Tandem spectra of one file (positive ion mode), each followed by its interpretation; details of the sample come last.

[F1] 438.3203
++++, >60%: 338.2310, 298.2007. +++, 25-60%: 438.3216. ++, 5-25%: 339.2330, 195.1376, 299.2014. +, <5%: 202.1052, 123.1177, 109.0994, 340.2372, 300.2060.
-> Ranked ion formulas (unconfirmed): C25H44NO5+ (78% of fragment height). If C25H44NO5+: assigned ions: 338.2310 C19H32NO4+, 298.2007 C16H28NO4+, 195.1376 C12H19O2+. Retention time: 4.6 min.

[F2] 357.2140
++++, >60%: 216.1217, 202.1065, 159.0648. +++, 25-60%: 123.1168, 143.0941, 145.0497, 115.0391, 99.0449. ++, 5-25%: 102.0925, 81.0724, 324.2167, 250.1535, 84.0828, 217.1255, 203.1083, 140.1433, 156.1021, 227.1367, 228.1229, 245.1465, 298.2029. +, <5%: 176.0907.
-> Likely magnesium adduct ion: MgC17H34N2O2Cl+. (p = 0.51). Retention time: 3.4 min.

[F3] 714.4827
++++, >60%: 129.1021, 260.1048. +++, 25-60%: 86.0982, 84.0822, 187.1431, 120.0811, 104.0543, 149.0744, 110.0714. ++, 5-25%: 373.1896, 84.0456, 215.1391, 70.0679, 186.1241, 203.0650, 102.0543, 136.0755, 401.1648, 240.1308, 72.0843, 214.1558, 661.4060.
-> By mass alone: 120.0811 C8H10N+, 102.0543 C4H8NO2+, 84.0456 C4H6NO+. Retention time: 3.9 min.

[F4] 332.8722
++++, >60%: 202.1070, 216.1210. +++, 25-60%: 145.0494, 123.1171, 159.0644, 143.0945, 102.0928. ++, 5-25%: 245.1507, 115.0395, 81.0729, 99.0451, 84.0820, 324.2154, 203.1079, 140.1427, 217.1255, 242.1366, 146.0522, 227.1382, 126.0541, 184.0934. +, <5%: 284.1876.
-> By mass alone: 123.1171 C9H15+, 115.0395 C5H7O3+, 99.0451 C5H7O2+, 84.0820 C5H10N+. Retention time: 3.4 min.

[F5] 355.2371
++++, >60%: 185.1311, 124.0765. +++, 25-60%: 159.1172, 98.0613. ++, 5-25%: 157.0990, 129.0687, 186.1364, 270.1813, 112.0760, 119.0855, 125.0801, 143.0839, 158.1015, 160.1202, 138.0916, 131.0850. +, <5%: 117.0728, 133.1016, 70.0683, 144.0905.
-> Tentative composition C22H31N2O2+. (p = 0.77). Retention time: 5.1 min.
Annotated peaks: m/z 98.0613 C5H8NO+; m/z 112.0760 C6H10NO+; m/z 119.0855 C9H11+; m/z 124.0765 C7H10NO+; m/z 129.0687 C10H9+; m/z 131.0850 C10H11+; m/z 133.1016 C10H13+; m/z 138.0916 C8H12NO+; m/z 159.1172 C12H15+ (C10H16N2O2 lost); m/z 185.1311 C14H17+ (C8H14N2O2 lost)

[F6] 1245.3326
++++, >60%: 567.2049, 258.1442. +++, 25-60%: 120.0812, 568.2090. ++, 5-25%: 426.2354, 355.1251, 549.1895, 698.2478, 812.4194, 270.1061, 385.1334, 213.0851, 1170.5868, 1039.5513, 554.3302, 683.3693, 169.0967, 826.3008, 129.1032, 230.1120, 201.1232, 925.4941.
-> By mass alone: 129.1032 C6H13N2O+, 120.0812 C8H10N+. Retention time: 5.0 min.

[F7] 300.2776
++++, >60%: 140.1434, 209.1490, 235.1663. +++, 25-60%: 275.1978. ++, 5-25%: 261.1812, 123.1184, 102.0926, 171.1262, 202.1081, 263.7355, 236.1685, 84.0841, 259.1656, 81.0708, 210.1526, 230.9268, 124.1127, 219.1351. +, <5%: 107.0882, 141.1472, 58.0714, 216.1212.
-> By mass alone: 81.0708 C6H9+. Retention time: 4.0 min.

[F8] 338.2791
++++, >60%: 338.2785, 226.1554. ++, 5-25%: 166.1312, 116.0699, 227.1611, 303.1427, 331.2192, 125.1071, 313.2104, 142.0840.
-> Tentative composition C19H36N3O2+. (p = 0.58). Retention time: 5.0 min.
Annotated peaks: m/z 116.0699 C5H10NO2+; m/z 125.1071 C7H13N2+; m/z 226.1554 C11H20N3O2+ (C8H16 lost); m/z 338.2785 precursor

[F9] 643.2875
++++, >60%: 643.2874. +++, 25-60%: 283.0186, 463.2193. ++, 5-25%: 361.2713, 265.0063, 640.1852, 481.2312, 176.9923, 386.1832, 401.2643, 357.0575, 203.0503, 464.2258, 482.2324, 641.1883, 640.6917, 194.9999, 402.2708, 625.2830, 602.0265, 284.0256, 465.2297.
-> Tentatively the lipid LPI 20:4 (C29H49O12P, [M+Na]+). (p = 0.55). Retention time: 6.1 min.
Annotated peaks: m/z 176.9923 C3H7NaO5P+; m/z 283.0186 C6H13NaO9P+; m/z 481.2312 C23H39NaO7P+ (C6H10O5 lost); m/z 643.2874 precursor

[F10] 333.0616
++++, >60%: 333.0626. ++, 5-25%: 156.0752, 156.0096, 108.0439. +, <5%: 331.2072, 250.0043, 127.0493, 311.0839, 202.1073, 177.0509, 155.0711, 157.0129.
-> Ion C12H14N4NaO4S+, likely [M+Na]+ of C12H14N4O4S; structure open. Likely class: Benzene and substituted derivatives. (p = 0.93). Retention time: 3.8 min.
Chance of each structure for C12H14N4O4S [M+Na]+: Sulfadimethoxine, COc1cc(NS(=O)(=O)c2ccc(N)cc2)nc(OC)n1, p=0.30; Sulfadoxine, COc1ncnc(NS(=O)(=O)c2ccc(N)cc2)c1OC, p=0.11; sulphamoprine, COc1cc(OC)nc(NS(=O)(=O)c2ccc(N)cc2)n1, p=0.06; other, p=0.53
Annotated peaks: m/z 108.0439 C6H6NO+; m/z 127.0493 C5H7N2O2+; m/z 155.0711 C8H11O3+ (C4H3N4NaOS lost); m/z 156.0096 C4H7NNaO2S+ (C8H7N3O2 lost); m/z 333.0626 precursor

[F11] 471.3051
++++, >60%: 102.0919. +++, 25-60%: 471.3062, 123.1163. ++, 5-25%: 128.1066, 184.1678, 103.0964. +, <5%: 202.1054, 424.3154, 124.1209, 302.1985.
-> Ion C24H43N2O7+, likely [M+H]+ of C24H42N2O7; structure open. (p = 0.79). Retention time: 4.6 min.
Annotated peaks: m/z 102.0919 C5H12NO+; m/z 123.1163 C9H15+; m/z 128.1066 C7H14NO+; m/z 471.3062 precursor

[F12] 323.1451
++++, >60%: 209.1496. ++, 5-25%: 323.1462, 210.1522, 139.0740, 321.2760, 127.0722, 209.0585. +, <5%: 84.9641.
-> Tentative composition C15H24NaO6+. A better scan would help confirm this. (p = 0.66). Retention time: 5.4 min.
Annotated peaks: m/z 127.0722 C5H12NaO2+ (C10H12O4 lost); m/z 209.1496 C11H22NaO2+ (C4H2O4 lost); m/z 323.1462 precursor

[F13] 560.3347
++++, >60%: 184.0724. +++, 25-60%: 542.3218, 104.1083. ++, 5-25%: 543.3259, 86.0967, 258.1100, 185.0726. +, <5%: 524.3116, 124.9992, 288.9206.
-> Probably LPC 20:4;O, C28H50NO8P, as [M+H]+. (p = 0.80). Retention time: 5.4 min.
Annotated peaks: m/z 86.0967 C5H12N+; m/z 258.1100 C8H21NO6P+; m/z 524.3116 C28H47NO6P+ (2 H2O lost); m/z 542.3218 C28H49NO7P+ (H2O lost)

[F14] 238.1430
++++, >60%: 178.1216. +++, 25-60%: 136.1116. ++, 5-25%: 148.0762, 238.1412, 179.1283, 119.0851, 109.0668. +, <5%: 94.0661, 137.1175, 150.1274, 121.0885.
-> Ion C13H20NO3+, likely [M+H]+ of C13H19NO3; structure open. (p = 0.85). Retention time: 4.9 min.
Annotated peaks: m/z 94.0661 C6H8N+ (C7H12O3 lost); m/z 119.0851 C9H11+ (C4H9NO3 lost); m/z 136.1116 C9H14N+ (C4H6O3 lost); m/z 148.0762 C9H10NO+ (C4H10O2 lost); m/z 150.1274 C10H16N+ (C3H4O3 lost); m/z 178.1216 C11H16NO+ (C2H4O2 lost); m/z 238.1412 precursor

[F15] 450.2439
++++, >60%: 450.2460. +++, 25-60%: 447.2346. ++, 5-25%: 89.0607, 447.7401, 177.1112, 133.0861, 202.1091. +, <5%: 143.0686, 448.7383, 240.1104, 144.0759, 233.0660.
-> By mass alone: 144.0759 C5H10N3O2+, 89.0607 C4H9O2+. Retention time: 3.7 min.

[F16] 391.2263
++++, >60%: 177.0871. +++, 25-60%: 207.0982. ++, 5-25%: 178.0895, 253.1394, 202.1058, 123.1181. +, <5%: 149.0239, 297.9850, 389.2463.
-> Likely Hexa(methoxymethyl)melamine, COCN(COC)c1nc(N(COC)COC)nc(N(COC)COC)n1 (C15H30N6O6, [M+H]+). Likely class: Organonitrogen compounds. (p = 0.90). Retention time: 4.4 min.
Chance of each structure for C15H30N6O6 [M+H]+: Hexa(methoxymethyl)melamine, COCN(COC)c1nc(N(COC)COC)nc(N(COC)COC)n1, p=0.90; other, p=0.10
Annotated peaks: m/z 149.0239 C8H5O3+; m/z 253.1394 C9H21N2O6+ (C6H10N4 lost)

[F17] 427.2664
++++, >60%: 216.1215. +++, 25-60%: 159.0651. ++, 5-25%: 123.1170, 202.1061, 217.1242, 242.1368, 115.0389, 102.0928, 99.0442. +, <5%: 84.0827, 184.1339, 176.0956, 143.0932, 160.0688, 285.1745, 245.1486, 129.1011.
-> By mass alone: 123.1170 C9H15+, 115.0389 C5H7O3+. Retention time: 3.4 min.

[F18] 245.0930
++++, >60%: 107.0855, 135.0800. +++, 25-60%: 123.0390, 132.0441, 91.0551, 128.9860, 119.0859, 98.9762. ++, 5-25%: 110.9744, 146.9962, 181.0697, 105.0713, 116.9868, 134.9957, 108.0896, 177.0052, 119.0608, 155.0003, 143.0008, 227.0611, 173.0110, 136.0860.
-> By mass alone: 119.0859 C9H11+, 107.0855 C8H11+, 91.0551 C7H7+. Retention time: 5.7 min.

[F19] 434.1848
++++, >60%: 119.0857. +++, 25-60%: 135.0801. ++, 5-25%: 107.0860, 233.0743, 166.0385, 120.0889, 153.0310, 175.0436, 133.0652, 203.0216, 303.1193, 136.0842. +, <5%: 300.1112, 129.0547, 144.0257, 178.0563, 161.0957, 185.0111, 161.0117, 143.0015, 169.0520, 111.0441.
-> By mass alone: 119.0857 C9H11+, 107.0860 C8H11+. Retention time: 5.7 min.

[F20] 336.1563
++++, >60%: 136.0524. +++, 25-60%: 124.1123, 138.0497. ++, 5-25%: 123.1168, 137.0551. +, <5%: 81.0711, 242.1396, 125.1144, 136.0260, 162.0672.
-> By mass alone: 124.1123 C8H14N+, 123.1168 C9H15+. Ranked ion formulas (unconfirmed): C16H22N3O5+ (95% of fragment height). Retention time: 5.5 min.

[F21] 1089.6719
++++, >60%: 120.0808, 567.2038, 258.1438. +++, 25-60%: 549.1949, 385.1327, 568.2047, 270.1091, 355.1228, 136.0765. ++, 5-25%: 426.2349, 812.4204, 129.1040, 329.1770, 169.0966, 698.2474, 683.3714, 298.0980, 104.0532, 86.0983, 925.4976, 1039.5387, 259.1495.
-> By mass alone: 136.0765 C8H10NO+, 120.0808 C8H10N+. Retention time: 5.0 min.

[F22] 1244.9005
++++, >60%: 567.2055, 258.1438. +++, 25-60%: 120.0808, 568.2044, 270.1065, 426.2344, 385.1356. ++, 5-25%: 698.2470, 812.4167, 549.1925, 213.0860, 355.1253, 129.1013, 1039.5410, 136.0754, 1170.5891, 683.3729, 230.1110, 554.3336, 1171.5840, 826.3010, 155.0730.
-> By mass alone: 120.0808 C8H10N+. Retention time: 5.0 min.

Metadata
Organism or sample type: Mus musculus
MS platform: impact
Preparation in this study: Tissue extracts analysed by C18 reversed-phase UHPLC on a Bruker maXis Impact, positive polarity LC-MS/MS.
Treatment: GBS colonization
Material: cervix
Method: C18 RP-UHPLC positive maXis Impact
